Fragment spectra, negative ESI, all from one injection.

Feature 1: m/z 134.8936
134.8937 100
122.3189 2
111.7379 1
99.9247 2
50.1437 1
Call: Reads as inorganic or metal-containing ion. A better scan would help confirm this. (p = 0.72). tR 14.8 min. Energy setting: 30.

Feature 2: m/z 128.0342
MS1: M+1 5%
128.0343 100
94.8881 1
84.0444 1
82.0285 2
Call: Best ion formula, uncertain: C5H6NO3-. (p = 0.78). tR 14.8 min. Energy setting: 30.
Peak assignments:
  128.0343 = C5H6NO3- precursor
  84.0444 = C4H6NO- (loss of CO2)
  82.0285 = C4H4NO- (loss of CH2O2)

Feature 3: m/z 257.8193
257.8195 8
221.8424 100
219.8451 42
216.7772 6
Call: Reads as inorganic or metal-containing ion. (p = 0.65). tR 14.8 min. Energy setting: 30.

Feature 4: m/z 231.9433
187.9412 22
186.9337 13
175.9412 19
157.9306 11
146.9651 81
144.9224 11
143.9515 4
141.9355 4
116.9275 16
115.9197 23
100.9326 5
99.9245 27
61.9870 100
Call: Reads as inorganic or metal-containing ion. (p = 0.80) The spectrum may be mixed. tR 14.8 min. Energy setting: 30.

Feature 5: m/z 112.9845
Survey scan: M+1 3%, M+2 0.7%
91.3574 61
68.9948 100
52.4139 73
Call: Composition C2F3O2-; not identified further. A better scan would help confirm this. Much of the strong signal is not assigned to this ion. tR 14.9 min. Energy setting: 30.

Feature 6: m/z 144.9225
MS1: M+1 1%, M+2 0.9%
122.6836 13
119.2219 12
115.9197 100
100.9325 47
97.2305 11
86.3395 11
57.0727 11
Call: Reads as inorganic or metal-containing ion. A better scan would help confirm this. (p = 0.67). tR 14.9 min. Energy setting: 30.

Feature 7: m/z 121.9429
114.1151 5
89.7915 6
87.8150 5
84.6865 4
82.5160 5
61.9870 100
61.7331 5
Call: Reads as inorganic or metal-containing ion. A better scan would help confirm this. (p = 0.78). tR 14.9 min. Energy setting: 30.

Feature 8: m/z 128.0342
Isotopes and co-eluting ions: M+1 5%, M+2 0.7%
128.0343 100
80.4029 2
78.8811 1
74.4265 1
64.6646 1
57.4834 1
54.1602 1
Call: Best ion formula, uncertain: C5H6NO3-. A better scan would help confirm this. tR 14.9 min. Energy setting: 30.

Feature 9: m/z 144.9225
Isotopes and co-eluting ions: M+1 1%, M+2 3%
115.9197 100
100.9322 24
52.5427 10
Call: Reads as inorganic or metal-containing ion. (p = 0.80). tR 14.9 min. Energy setting: 30.

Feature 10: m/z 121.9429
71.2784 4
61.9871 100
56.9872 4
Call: Reads as inorganic or metal-containing ion. A better scan would help confirm this. (p = 0.77). tR 14.9 min. Energy setting: 30.

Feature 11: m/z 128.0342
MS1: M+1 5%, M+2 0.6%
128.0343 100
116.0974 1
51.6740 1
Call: Composition C5H6NO3-; not identified further. A better scan would help confirm this. tR 14.9 min. Energy setting: 30.

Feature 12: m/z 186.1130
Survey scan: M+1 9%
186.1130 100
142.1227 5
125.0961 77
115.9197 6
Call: [M-H]- of C9H17NO3; best candidate, uncertain: 9-amino-9-oxononanoic acid, NC(=O)CCCCCCCC(=O)O. (p = 0.50). tR 15.0 min. Energy setting: 30.
Peak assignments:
  186.1130 = C9H16NO3- precursor
  142.1227 = C8H16NO- (loss of CO2)
  125.0961 = C8H13O- (loss of CH3NO2)
Structure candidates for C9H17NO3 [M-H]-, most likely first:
  9-amino-9-oxononanoic acid, NC(=O)CCCCCCCC(=O)O: 0.50
  8-amino-2-methyl-8-oxooctanoic acid, CC(CCCCCC(N)=O)C(=O)O: 0.04
  other: 0.46

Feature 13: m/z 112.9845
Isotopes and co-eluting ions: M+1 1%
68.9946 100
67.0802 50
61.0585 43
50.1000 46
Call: Composition C2F3O2-; not identified further. A better scan would help confirm this. Much of the strong signal is not assigned to this ion. tR 15.0 min. Energy setting: 30.

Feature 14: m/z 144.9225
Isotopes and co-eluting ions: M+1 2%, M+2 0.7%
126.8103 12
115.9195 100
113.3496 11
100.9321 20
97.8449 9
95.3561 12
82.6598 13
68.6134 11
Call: Reads as inorganic or metal-containing ion. (p = 0.80). tR 15.0 min. Energy setting: 30.

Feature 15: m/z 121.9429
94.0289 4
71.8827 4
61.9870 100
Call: Reads as inorganic or metal-containing ion. (p = 0.65). tR 15.0 min. Energy setting: 30.

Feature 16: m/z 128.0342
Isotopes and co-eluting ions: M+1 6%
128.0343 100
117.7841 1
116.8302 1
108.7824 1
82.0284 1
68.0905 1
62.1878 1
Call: Composition C5H6NO3-; not identified further. A better scan would help confirm this. tR 15.0 min. Energy setting: 30.

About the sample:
Organism: Arabidopsis thaliana
Mass spectrometer: Thermo Q Exactive HF hybrid Orbitrap
Preparation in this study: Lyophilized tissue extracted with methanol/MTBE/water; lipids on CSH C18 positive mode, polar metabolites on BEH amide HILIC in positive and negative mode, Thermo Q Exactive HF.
Material: plant tissue
Method: HILIC amide, negative mode
Data set: Arabidopsis Nit1 knockout metabolomics
Accession: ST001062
